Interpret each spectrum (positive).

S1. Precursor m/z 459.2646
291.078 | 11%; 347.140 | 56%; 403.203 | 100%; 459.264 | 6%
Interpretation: Ion formula probably C27H40O4P+. (p = 0.54). tR 1503 s.
Assigned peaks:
- 291.078 C15H16O4P+ (C12H24 lost)
- 347.140 C19H24O4P+ (C8H16 lost)
- 403.203 C23H32O4P+ (C4H8 lost)
- 459.264 precursor

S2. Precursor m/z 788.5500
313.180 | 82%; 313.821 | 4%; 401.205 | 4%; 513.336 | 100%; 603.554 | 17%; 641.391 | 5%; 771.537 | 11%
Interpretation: Ion formula probably C42H78NO12+. A better scan would help confirm this. Much of the strong signal is not assigned to this ion. tR 1504 s.

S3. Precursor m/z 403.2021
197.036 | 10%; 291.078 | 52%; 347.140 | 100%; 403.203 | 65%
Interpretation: Ion formula probably C23H32O4P+. (p = 0.60). tR 1505 s.
Ranked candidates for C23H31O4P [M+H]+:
- Cc1cc2c(c(C(C)(C)C)c1)OP(=O)(O)Oc1c(cc(C)cc1C(C)(C)C)C2 (0.31)
- not listed (0.69)
Assigned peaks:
- 197.036 C9H10O3P+
- 291.078 C15H16O4P+ (C8H16 lost)
- 347.140 C19H24O4P+ (C4H8 lost)
- 403.203 precursor

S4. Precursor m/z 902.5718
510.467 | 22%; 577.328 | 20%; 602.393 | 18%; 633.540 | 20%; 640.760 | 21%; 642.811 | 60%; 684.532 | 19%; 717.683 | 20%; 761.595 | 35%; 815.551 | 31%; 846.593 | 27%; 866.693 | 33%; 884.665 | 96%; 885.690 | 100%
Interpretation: Ion formula probably C47H85NO13P+. Another ion of the same compound would help confirm this. tR 1512 s.

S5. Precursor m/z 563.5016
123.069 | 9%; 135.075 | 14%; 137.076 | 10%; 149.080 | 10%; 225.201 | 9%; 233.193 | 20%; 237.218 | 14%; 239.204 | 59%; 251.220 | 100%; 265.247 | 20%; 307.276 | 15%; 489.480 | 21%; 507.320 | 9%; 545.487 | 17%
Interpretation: Ion formula C36H67O4+; adduct and structure open. A better scan would help confirm this. Much of the strong signal is not assigned to this ion. tR 1514 s.

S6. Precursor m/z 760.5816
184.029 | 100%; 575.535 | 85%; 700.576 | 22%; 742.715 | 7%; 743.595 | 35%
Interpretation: Ion formula probably C42H83NO8P+. A better scan would help confirm this. (p = 0.83). tR 1516 s.
Assigned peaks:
- 184.029 C8H9O3P+•

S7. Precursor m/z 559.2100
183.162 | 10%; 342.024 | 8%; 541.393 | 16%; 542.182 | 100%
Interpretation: Mass differences fit NH3 to 542.182. Ranked ion formulas (unconfirmed): C28H35N2O8S+, score 0.43; C25H33F2N2O10+, score 0.14; C28H32FN2O9+, score 0.10. tR 1518 s.

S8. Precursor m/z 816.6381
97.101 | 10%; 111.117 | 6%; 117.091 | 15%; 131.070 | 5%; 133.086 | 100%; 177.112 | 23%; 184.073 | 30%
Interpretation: Fragments with one fitting formula: 133.086 C6H13O3+, 117.091 C6H13O2+, 111.117 C8H15+, 97.101 C7H13+. Possible markers: 133.086 (polyethylene glycol unit). tR 1521 s.

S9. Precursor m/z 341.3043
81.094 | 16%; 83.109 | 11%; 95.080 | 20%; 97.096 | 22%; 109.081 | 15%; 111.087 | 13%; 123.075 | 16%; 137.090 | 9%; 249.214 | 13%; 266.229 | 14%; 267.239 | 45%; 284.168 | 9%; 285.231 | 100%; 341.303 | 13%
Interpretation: Ion formula probably C21H41O3+. A better scan would help confirm this. Much of the strong signal is not assigned to this ion. tR 1524 s.

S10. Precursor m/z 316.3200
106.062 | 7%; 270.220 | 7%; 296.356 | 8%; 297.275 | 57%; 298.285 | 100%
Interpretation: Ion formula probably C19H42NO2+. tR 1525 s.

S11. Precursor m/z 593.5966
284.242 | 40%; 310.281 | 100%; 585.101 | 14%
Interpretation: Ion formula probably C38H77N2O2+. A better scan would help confirm this. Much of the strong signal is not assigned to this ion. tR 1528 s.

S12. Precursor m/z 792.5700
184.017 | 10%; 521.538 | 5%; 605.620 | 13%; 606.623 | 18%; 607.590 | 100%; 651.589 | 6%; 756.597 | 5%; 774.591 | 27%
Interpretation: Ion C42H83NO10P+, likely [M+H]+ of C42H82NO10P; structure open. A better scan would help confirm this. (p = 0.75). tR 1528 s.
Assigned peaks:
- 605.620 C41H81O2+ (CH2NO8P lost)
- 651.589 C41H79O5+ (CH4NO5P lost)

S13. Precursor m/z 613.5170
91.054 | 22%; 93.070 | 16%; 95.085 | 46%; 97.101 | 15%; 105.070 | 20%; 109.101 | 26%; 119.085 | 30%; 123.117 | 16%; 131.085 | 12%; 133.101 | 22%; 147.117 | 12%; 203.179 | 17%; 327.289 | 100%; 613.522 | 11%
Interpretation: Ion formula probably C40H69O4+. tR 1529 s.
Assigned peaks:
- 91.054 C7H7+
- 93.070 C7H9+
- 95.085 C7H11+
- 97.101 C7H13+
- 105.070 C8H9+
- 109.101 C8H13+
- 119.085 C9H11+
- 123.117 C9H15+
- 131.085 C10H11+
- 133.101 C10H13+
- 147.117 C11H15+
- 203.179 C15H23+
- 327.289 C20H39O3+
- 613.522 precursor

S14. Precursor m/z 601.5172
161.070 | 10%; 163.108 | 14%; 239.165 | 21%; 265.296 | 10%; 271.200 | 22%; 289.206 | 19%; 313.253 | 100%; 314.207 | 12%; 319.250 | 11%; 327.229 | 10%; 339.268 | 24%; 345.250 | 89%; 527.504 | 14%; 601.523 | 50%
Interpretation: Ion formula probably C39H69O4+. Much of the strong signal is not assigned to this ion. tR 1532 s.

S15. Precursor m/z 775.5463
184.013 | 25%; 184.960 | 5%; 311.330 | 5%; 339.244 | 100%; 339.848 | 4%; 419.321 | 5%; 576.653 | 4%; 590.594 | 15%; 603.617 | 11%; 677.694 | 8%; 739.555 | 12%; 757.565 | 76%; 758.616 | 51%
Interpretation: Ion formula probably C42H80O10P+. A better scan would help confirm this. tR 1535 s.

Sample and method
Sample origin: Homo sapiens
MS platform: LTQ Orbitrap Velos
Preparation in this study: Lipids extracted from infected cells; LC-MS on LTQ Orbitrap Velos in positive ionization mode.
Sample metadata: strain: 2B4; dose: MOI 5; treatment: icSARS-CoV delta ORF6 mutant infection; material: cells; time: 48 h post-infection; method: lipidomics, positive ionization, LTQ Orbitrap Velos
Dataset: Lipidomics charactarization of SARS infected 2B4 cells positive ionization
